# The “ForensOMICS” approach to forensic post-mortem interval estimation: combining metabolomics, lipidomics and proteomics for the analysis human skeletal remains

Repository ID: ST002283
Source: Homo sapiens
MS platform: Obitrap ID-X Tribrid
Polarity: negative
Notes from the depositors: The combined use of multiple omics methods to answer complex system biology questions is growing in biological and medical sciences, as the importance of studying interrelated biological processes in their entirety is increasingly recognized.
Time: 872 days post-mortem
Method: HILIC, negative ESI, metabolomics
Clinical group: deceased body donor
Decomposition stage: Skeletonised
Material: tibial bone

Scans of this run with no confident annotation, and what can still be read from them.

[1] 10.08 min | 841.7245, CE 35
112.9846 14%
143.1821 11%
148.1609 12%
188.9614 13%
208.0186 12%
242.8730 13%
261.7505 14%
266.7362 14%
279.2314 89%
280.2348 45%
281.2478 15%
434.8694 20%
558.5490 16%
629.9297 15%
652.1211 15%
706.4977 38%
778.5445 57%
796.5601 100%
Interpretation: Tentative composition C54H95O6-. What was isolated is the M+2 isotope of that ion.

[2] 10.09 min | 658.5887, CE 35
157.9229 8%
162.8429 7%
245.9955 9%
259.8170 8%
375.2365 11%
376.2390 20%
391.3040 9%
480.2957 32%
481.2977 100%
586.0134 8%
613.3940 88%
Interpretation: Tentative composition C40H81ClNO3-. Another ion of the same compound would help confirm this. Some main peaks are unassigned, so the spectrum may be mixed.

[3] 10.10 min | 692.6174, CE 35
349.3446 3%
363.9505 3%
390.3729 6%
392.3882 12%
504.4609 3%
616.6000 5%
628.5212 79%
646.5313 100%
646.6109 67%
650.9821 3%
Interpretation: Ion formula C43H82NO5-; adduct and structure open. Some main peaks are unassigned, so the spectrum may be mixed.

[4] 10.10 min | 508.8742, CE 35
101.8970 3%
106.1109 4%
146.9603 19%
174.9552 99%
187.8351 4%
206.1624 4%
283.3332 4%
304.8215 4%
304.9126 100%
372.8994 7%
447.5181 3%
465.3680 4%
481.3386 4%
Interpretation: Reads as inorganic or metal-containing ion.

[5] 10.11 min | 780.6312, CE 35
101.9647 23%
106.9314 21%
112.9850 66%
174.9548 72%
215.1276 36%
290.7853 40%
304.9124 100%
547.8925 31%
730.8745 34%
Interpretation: Tentative composition C44H87NNaO8-. Another ion of the same compound would help confirm this. Some main peaks are unassigned, so the spectrum may be mixed. The spectrum may be mixed.

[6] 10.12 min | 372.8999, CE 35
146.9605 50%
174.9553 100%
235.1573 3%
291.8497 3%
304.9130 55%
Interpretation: Reads as inorganic or metal-containing ion.

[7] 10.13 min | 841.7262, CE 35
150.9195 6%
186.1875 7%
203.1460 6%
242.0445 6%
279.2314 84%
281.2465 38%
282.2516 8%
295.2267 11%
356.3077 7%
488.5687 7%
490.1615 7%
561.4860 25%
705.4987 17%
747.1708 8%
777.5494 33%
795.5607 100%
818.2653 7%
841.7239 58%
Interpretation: Tentative composition C54H97O6-.
Chance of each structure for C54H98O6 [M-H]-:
- CCCCCCCCC=CCCCCCCCC(=O)OC(CC=CCCCCCCCC(=O)OC(CC=CCCCCCCCC(=O)O)CCCCCC)CCCCCC, p=0.36
- something else, p=0.64
Peak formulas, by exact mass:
- 841.7239 C54H97O6- (precursor)
- 561.4860 C36H65O4-
- 295.2267 C18H31O3-
- 281.2465 C18H33O2-
- 279.2314 C18H31O2-

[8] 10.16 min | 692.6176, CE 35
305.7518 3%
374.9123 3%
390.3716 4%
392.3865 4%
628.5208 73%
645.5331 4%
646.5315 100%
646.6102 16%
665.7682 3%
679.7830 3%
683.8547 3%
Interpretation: Ion formula C43H82NO5-; adduct and structure open. Some main peaks are unassigned, so the spectrum may be mixed. The spectrum may be mixed.

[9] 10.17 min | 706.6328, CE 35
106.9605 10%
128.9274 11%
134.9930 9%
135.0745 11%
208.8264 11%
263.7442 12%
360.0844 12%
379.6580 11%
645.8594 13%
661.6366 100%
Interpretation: Tentative composition C44H84NO5-. Likely class: Sphingolipids. This scan alone may not settle the call.

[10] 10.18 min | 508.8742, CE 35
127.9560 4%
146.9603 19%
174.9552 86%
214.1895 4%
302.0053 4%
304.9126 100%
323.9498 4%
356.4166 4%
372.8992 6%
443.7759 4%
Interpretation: Reads as inorganic or metal-containing ion.

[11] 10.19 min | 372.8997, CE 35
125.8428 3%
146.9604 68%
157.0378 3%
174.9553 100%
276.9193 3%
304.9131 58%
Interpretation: Reads as inorganic or metal-containing ion.

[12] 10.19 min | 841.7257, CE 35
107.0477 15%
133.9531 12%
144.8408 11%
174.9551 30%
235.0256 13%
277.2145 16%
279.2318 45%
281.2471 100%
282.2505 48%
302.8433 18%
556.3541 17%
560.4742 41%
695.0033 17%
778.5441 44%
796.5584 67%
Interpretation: Tentative composition C54H97O6-. Some main peaks are unassigned, so the spectrum may be mixed.

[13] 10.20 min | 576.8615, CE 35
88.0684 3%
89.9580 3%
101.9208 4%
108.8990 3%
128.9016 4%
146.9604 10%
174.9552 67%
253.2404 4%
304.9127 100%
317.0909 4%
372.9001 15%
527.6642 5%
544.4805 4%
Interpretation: Reads as inorganic or metal-containing ion.

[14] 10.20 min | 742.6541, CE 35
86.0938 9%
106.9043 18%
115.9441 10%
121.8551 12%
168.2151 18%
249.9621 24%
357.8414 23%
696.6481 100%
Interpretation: Tentative composition C44H88NO7-. Some main peaks are unassigned, so the spectrum may be mixed.

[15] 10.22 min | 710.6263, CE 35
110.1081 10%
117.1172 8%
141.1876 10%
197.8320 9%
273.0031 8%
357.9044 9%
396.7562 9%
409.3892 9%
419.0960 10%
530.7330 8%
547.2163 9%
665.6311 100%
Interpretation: Ion formula C43H84NO6-; adduct and structure open. Likely class: Sphingolipids. This scan alone may not settle the call.

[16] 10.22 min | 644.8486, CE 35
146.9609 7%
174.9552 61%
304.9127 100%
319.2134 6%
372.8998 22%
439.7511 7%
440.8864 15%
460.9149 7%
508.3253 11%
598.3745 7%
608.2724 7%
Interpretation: Reads as inorganic or metal-containing ion.

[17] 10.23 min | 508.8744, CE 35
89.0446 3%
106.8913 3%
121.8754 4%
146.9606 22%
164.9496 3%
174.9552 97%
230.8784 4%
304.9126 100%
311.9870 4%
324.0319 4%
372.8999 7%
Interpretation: Reads as inorganic or metal-containing ion.

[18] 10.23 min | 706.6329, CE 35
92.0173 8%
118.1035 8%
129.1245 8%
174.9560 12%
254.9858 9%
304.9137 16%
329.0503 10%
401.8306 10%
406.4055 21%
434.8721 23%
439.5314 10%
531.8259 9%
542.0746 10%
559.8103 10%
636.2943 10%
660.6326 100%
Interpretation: Tentative composition C44H84NO5-.
Peak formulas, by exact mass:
- 660.6326 C43H82NO3-
- 406.4055 C27H52NO-

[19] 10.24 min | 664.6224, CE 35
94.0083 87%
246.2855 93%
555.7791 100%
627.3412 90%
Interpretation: Tentative composition C42H82NO4-. Another ion of the same compound would help confirm this. Some main peaks are unassigned, so the spectrum may be mixed.

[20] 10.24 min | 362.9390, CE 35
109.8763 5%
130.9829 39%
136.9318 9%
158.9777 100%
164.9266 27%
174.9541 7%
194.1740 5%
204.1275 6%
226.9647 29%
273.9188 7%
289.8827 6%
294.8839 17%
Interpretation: Reads as inorganic or metal-containing ion.

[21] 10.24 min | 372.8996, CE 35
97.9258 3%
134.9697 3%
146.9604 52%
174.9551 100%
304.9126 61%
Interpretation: Reads as inorganic or metal-containing ion.

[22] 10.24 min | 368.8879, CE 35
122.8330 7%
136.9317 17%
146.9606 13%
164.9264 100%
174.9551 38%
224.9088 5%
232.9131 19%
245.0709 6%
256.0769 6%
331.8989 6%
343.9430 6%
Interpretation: Reads as inorganic or metal-containing ion. The spectrum may be mixed.

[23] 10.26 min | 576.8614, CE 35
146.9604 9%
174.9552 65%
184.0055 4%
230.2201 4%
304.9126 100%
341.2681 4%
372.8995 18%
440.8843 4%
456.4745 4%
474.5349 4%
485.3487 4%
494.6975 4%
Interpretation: Reads as inorganic or metal-containing ion.

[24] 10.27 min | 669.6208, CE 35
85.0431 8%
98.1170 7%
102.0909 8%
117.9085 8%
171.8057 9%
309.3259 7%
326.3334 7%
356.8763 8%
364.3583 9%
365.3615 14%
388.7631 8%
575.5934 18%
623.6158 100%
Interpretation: Ion formula C41H82NO5-; adduct and structure open. Likely class: Sphingolipids. What was isolated is the M+1 isotope of that ion.

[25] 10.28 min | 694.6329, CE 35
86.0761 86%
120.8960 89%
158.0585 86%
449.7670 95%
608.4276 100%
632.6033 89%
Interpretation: Ion formula C43H84NO5-; adduct and structure open. This scan alone may not settle the call. Some main peaks are unassigned, so the spectrum may be mixed.
